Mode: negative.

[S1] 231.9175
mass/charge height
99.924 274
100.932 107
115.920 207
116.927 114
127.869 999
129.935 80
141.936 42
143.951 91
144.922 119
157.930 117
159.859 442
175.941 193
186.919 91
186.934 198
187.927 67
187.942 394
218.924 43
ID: Likely inorganic or metal-containing ion. Estimated probability 0.80. The spectrum may be mixed. Eluted at 19.7 min. CE 25.

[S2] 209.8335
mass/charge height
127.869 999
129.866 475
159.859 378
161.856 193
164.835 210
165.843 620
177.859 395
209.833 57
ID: Likely inorganic or metal-containing ion. Estimated probability 0.80. Eluted at 19.7 min. CE 25.

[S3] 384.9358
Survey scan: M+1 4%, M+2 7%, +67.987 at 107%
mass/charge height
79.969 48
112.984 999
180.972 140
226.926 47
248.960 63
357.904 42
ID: Likely salt cluster ion: C6O6F9Na2-. Estimated probability 0.96. Eluted at 19.7 min. CE 25.

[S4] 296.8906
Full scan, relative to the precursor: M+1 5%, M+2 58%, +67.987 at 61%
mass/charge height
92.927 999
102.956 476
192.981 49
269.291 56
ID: Likely salt cluster ion: C3H3O6Cl2Na4-. This scan alone may not settle the call. Estimated probability 0.92. Eluted at 19.7 min. CE 25.

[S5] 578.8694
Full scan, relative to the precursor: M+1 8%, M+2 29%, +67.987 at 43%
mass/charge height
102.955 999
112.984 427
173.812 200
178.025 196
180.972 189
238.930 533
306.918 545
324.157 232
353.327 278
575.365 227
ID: Likely inorganic or metal-containing ion. Estimated probability 0.80. Eluted at 19.7 min. CE 25.

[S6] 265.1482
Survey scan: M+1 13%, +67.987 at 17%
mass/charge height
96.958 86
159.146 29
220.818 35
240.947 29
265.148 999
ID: Best ion formula, uncertain: C12H25O4S-. Eluted at 19.7 min. CE 25.

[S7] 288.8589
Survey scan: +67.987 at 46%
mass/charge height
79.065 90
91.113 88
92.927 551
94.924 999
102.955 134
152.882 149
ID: Likely inorganic or metal-containing ion. Estimated probability 0.80. Eluted at 19.7 min. CE 25.

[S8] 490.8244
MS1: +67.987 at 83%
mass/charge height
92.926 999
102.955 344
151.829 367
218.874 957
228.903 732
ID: Likely inorganic or metal-containing ion. Estimated probability 0.80. Eluted at 19.7 min. CE 25.

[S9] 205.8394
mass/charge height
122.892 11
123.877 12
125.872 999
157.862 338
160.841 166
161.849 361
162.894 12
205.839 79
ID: Likely inorganic or metal-containing ion. Estimated probability 0.80. Eluted at 19.7 min. CE 25.

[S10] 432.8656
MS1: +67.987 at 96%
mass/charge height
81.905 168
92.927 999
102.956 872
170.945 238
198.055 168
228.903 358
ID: Likely inorganic or metal-containing ion. Estimated probability 0.80. Eluted at 19.7 min. CE 25.

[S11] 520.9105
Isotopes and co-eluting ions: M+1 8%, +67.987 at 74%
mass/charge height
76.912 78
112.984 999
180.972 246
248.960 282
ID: Likely inorganic or metal-containing ion. Estimated probability 0.80. Eluted at 19.7 min. CE 25.

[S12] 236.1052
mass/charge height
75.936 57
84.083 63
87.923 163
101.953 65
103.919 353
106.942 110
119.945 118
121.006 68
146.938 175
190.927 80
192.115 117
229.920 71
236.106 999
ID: Likely inorganic or metal-containing ion. Estimated probability 0.80. The spectrum may be mixed. Eluted at 19.7 min. CE 25.

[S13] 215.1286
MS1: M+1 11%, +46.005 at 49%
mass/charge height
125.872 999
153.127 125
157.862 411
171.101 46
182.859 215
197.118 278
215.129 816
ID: Best ion formula, uncertain: C11H19O4-. The call may need more than this one scan. Much of the strong signal is not assigned to this ion. Eluted at 19.7 min. CE 25.

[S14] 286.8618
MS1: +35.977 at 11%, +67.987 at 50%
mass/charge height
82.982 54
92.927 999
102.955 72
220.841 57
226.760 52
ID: Likely inorganic or metal-containing ion. Estimated probability 0.65. Eluted at 19.7 min. CE 25.

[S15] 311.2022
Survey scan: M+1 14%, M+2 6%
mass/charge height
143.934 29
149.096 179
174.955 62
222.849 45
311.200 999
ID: Ion C21H27O2-, likely [M-H]- of C21H28O2; structure open. Class: Benzene and substituted derivatives. Estimated probability 0.74. Eluted at 19.7 min. CE 25.
Possible structures for C21H28O2 [M-H]- (probability): 2-tert-butyl-4-[(3-tert-butyl-4-hydroxyphenyl)methyl]phenol, CC(C)(C)c1cc(Cc2ccc(O)c(C(C)(C)C)c2)ccc1O, p=9% | Cc1cc(O)c(C(C)C)cc1Cc1cc(C(C)C)c(O)cc1C, p=7% | 2-[(3,5-diethyl-2-hydroxyphenyl)methyl]-4,6-diethylphenol, CCc1cc(CC)c(O)c(Cc2cc(CC)cc(CC)c2O)c1, p=7% | 4-tert-butyl-2-[(5-tert-butyl-2-hydroxyphenyl)methyl]phenol, CC(C)(C)c1ccc(O)c(Cc2cc(C(C)(C)C)ccc2O)c1, p=6% | 2-tert-butyl-6-[(3-tert-butyl-2-hydroxyphenyl)methyl]phenol, CC(C)(C)c1cccc(Cc2cccc(C(C)(C)C)c2O)c1O, p=4% | something else, p=67%
Peaks: 149.096 = C10H13O- | 311.200 = C21H27O2- (precursor)

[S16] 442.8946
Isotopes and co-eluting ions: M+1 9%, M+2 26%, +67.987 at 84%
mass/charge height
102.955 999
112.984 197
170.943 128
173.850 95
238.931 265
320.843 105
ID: Likely inorganic or metal-containing ion. Estimated probability 0.80. Eluted at 19.8 min. CE 25.

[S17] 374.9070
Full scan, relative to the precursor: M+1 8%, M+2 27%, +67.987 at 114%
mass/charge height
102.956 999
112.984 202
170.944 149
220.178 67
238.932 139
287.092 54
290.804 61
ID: Likely salt cluster ion: C5H5O10ClNa5-. Estimated probability 0.97. Eluted at 19.8 min. CE 25.

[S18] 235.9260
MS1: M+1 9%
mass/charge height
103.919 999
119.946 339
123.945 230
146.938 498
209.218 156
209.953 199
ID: Likely inorganic or metal-containing ion. Estimated probability 0.80. Eluted at 19.8 min. CE 25.

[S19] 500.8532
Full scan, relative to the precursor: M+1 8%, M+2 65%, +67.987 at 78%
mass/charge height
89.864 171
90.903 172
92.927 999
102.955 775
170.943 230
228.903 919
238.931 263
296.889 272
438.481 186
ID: Likely inorganic or metal-containing ion. Estimated probability 0.80. Eluted at 19.8 min. CE 25.

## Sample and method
MS platform: Thermo Q Exactive Orbitrap
Sample: method: negative ion mode; run type: pooled QC; material: Renal cancer cells (RCC4); chromatography: Reversed phase; ACQUITY UPLC CSH C18 (150 x 2.1mm,1.7um); sample source: Renal cancer cells (RCC4) Factor Value[Ion
Study: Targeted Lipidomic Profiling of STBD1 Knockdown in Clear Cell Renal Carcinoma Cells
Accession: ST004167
